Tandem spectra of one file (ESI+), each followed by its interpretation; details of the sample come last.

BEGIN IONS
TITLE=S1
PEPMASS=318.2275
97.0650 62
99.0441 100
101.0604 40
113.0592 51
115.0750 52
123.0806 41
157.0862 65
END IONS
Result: Best ion formula, uncertain: C16H32NO5+. The spectrum may be mixed. RT = 6.4 min CE 30.
Assigned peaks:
m/z 97.0650 C6H9O+
m/z 99.0441 C5H7O2+
m/z 101.0604 C5H9O2+
m/z 113.0592 C6H9O2+
m/z 115.0750 C6H11O2+
m/z 123.0806 C8H11O+
m/z 157.0862 C8H13O3+

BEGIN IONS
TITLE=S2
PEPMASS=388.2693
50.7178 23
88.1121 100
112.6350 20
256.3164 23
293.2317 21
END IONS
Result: Best ion formula, uncertain: C20H38NO6+. A better scan would help confirm this. The spectrum may be mixed. RT = 6.4 min CE 30.
Assigned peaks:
m/z 88.1121 C5H14N+
m/z 293.2317 C15H33O5+

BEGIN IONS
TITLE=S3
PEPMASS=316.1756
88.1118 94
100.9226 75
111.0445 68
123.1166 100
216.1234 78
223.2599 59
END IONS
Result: Ion formula C15H26NO6+; adduct and structure open. A better scan would help confirm this. The spectrum may be mixed. RT = 6.4 min CE 30.
Assigned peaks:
m/z 88.1118 C5H14N+
m/z 111.0445 C6H7O2+
m/z 123.1166 C9H15+
m/z 216.1234 C10H18NO4+

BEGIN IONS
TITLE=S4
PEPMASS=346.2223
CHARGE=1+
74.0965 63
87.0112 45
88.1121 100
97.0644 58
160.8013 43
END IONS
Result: Best ion formula, uncertain: C17H32NO6+. RT = 6.4 min CE 30.
Assigned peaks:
m/z 74.0965 C4H12N+
m/z 88.1121 C5H14N+
m/z 97.0644 C6H9O+

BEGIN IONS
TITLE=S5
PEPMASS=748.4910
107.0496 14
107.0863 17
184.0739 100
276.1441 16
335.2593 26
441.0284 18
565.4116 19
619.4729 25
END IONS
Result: Best ion formula, uncertain: C40H72NNaO8P+. Another ion of the same compound would help confirm this. RT = 6.4 min CE 30.
Assigned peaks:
m/z 107.0496 C7H7O+
m/z 107.0863 C8H11+
m/z 335.2593 C24H33N+•
m/z 619.4729 C37H66NO4P+•

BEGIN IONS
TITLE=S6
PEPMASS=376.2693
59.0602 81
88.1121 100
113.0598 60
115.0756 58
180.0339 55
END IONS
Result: Best ion formula, uncertain: C19H38NO6+. The spectrum may be mixed. RT = 6.4 min CE 30.
Assigned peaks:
m/z 88.1121 C5H14N+
m/z 113.0598 C6H9O2+
m/z 115.0756 C6H11O2+

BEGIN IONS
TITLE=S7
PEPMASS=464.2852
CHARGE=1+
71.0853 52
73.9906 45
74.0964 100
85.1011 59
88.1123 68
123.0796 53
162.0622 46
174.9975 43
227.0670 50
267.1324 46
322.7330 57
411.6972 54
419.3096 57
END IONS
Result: Best ion formula, uncertain: C22H42NO9+. Another ion of the same compound would help confirm this. The spectrum may be mixed. RT = 6.4 min CE 30.

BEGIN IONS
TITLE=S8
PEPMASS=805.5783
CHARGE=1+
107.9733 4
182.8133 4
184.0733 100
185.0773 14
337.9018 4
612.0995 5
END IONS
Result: Tentatively the lipid PS 37:1 (C43H82NO10P, [M+H]+). What was isolated is the M+1 isotope of that ion. RT = 6.4 min CE 30.

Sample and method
Mass spectrometer: Thermo Orbitrap ID-X Tribrid
Method: positive mode lipidomics, C18
Run type: pooled QC
Run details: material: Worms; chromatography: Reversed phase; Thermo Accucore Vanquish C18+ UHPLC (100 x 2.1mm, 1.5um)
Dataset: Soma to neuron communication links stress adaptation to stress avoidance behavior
